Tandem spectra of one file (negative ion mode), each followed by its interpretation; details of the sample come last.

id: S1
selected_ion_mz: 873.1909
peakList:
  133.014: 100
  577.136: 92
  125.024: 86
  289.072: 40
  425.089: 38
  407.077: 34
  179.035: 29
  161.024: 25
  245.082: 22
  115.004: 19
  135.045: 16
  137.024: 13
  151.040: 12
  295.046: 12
Small ions: 125.024 C6H5O3-, 115.004 C4H3O4-. Formula: undetermined. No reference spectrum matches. Collision energy 27.5.

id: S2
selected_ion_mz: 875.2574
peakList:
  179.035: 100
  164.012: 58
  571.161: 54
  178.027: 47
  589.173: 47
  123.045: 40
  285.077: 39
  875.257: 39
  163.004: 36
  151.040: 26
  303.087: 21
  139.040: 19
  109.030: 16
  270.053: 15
Small ions: 139.040 C7H7O3-, 123.045 C7H7O2-, 109.030 C6H5O2-. Formula: undetermined. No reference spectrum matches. Collision energy 27.5.

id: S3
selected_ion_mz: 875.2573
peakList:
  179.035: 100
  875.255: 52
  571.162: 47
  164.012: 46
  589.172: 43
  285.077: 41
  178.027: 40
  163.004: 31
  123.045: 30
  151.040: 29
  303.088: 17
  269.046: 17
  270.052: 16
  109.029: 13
Small ions: 123.045 C7H7O2-, 109.029 C6H5O2-. Formula: undetermined. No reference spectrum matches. Collision energy 27.5.

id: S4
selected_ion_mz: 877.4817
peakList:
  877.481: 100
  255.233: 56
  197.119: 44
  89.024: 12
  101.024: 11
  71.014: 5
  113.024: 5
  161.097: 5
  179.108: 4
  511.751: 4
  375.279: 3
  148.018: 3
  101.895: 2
Best ion formula, uncertain: C43H73O18-. (p = 0.59). Collision energy 27.5.
Peaks:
  877.481 precursor
  255.233 C16H31O2-
  197.119 C11H17O3-
  179.108 C11H15O2-
  161.097 C11H13O-
  113.024 C5H5O3-
  101.024 C4H5O3-
  89.024 C3H5O3-
  71.014 C3H3O2-

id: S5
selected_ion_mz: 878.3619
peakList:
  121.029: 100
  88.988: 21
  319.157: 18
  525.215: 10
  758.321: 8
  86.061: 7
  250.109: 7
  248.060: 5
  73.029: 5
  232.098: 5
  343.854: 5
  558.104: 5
Best ion formula, uncertain: C46H56NO16-. Class: Prenol lipids. (p = 0.88). Collision energy 27.5.
Peaks:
  758.321 C42H48NO12-
  558.104 C29H20NO11-
  250.109 C13H16NO4-
  232.098 C13H14NO3-
  121.029 C7H5O2-
  88.988 C2HO4-
  86.061 C4H8NO-
  73.029 C3H5O2-
Chance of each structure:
  Taxcultine, CCCC(=O)NC(c1ccccc1)C(O)C(=O)OC1CC2(O)C(OC(=O)c3ccccc3)C3C4(OC(C)=O)COC4CC(O)C3(C)C(=O)C(OC(C)=O)C(=C1C)C2(C)C as [M+CH3COO]-, p=0.21
  CCC(C)C(=O)NC(c1ccccc1)C(O)C(=O)OC1CC2(O)C(OC(=O)c3ccccc3)C3C4(OC(C)=O)COC4CC(O)C3(C)C(=O)C(OC(C)=O)C(=C1C)C2(C)C as [M+HCOO]-, p=0.06
  CCOC(=O)OC(C(=O)OC1CC2(O)C(OC(=O)c3ccccc3)C3C4(OC(C)=O)COC4CC(O)C3(C)C(=O)C(O)C(=C1C)C2(C)C)C(NC(=O)OC(C)(C)C)c1ccccc1 as [M-H]-, p=0.06
  CCCCC(=O)NC(c1ccccc1)C(O)C(=O)OC1CC2(O)C(OC(=O)c3ccccc3)C3C4(OC(C)=O)COC4CC(O)C3(C)C(=O)C(OC(C)=O)C(=C1C)C2(C)C as [M+HCOO]-, p=0.04
  CC(=O)OC1C(=O)C2(C)C(O)CC3OCC3(OC(C)=O)C2C(OC(=O)c2ccccc2)C2(O)CC(OC(=O)C(O)C(NC(=O)OC(C)(C)C)c3cccc(CO)c3)C(C)=C1C2(C)C as [M-H]-, p=0.04
  none of these, p=0.59

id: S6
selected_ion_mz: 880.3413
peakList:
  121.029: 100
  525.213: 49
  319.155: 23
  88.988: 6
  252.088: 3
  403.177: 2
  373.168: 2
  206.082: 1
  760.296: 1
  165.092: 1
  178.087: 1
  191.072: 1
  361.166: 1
[M+HCOO]- of C44H53NO15; a weak lead is CC(=O)OC1C(=O)C2(C)C(O)CC3OCC3(OC(C)=O)C2C(OC(=O)c2ccccc2)C2(O)CC(OC(=O)C(O)C(NC(=O)OC(C)C)c3ccccc3)C(C)=C1C2(C)C or something close to it. Class: Prenol lipids. (p = 0.52). Collision energy 27.5.
Peaks:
  525.213 C29H33O9-
  319.155 C18H23O5-
  121.029 C7H5O2-
  88.988 C2HO4-
Chance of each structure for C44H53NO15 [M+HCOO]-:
  CC(=O)OC1C(=O)C2(C)C(O)CC3OCC3(OC(C)=O)C2C(OC(=O)c2ccccc2)C2(O)CC(OC(=O)C(O)C(NC(=O)OC(C)C)c3ccccc3)C(C)=C1C2(C)C, p=0.23
  CC(=O)NC(c1ccccc1)C(O)C(=O)OC1CC2(O)C(OC(=O)c3ccccc3)C3C4(OC(C)=O)COC4CC(O)C3(C)C(=O)C(OC(=O)CC(C)O)C(=C1C)C2(C)C (in silico), p=0.03
  none of these, p=0.74

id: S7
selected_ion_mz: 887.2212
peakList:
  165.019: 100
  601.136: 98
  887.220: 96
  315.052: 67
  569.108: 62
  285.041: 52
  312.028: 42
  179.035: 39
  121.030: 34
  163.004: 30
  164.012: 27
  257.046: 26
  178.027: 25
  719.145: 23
Formula: undetermined. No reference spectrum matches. Collision energy 27.5.

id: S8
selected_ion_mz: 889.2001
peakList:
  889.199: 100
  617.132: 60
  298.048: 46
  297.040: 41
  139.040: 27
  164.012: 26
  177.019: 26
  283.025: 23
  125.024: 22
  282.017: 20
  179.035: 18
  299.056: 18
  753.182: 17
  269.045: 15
Small ions: 139.040 C7H7O3-, 125.024 C6H5O3-. Formula: undetermined. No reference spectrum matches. Collision energy 27.5.

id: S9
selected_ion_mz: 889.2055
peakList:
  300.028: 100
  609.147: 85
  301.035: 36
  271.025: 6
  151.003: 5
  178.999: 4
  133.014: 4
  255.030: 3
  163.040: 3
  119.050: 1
Best ion formula, uncertain: C40H41O23-. (p = 0.81). Collision energy 27.5.
Peaks:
  609.147 C27H29O16-
  301.035 C15H9O7-
  300.028 C15H8O7-•

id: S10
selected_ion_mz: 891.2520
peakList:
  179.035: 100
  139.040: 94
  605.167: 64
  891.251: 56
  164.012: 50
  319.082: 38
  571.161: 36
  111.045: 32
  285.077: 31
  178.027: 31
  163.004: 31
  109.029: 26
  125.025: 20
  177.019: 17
Small ions: 139.040 C7H7O3-, 125.025 C6H5O3-, 111.045 C6H7O2-, 109.029 C6H5O2-. Formula: undetermined. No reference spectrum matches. Collision energy 27.5.

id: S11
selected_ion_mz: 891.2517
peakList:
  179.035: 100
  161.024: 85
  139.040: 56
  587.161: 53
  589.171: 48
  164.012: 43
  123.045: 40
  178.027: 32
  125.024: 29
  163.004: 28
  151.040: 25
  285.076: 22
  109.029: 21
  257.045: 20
Small ions: 151.040 C8H7O3-, 139.040 C7H7O3-, 125.024 C6H5O3-, 123.045 C7H7O2-, 109.029 C6H5O2-. Formula: undetermined. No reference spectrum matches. Collision energy 27.5.

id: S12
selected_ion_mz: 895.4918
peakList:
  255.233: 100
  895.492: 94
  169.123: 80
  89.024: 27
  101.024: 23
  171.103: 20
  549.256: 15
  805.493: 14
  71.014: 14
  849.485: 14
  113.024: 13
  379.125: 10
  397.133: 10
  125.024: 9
Small ions: 171.103 C9H15O3-, 169.123 C10H17O2-, 125.024 C6H5O3-, 113.024 C5H5O3-, 101.024 C4H5O3-, 89.024 C3H5O3-, 71.014 C3H3O2-. Commonly read as 89.024 (lactate), though other structures fit. Formula: undetermined. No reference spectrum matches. Collision energy 27.5.

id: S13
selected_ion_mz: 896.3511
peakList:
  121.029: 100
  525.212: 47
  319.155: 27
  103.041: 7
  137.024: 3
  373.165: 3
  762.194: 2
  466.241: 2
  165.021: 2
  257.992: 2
Best ion formula, uncertain: C49H54NO15-. (p = 0.63). Collision energy 27.5.
Peaks:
  319.155 C18H23O5-
  121.029 C7H5O2-
  103.041 C4H7O3-

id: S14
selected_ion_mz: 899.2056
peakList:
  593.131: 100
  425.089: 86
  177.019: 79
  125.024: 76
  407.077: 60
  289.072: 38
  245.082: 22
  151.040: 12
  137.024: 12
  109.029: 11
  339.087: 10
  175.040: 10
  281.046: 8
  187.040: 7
Small ions: 125.024 C6H5O3-, 109.029 C6H5O2-. Formula: undetermined. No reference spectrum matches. Collision energy 27.5.

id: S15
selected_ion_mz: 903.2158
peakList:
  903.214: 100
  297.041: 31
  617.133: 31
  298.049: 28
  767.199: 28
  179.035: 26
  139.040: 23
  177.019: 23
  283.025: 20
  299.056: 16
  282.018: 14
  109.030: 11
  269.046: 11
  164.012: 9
Small ions: 139.040 C7H7O3-, 109.030 C6H5O2-. Formula: undetermined. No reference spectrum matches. Collision energy 27.5.

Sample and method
Source given for the study: Taxus wallichiana var. chinensis
Acquired on: Q Exactive
Dataset: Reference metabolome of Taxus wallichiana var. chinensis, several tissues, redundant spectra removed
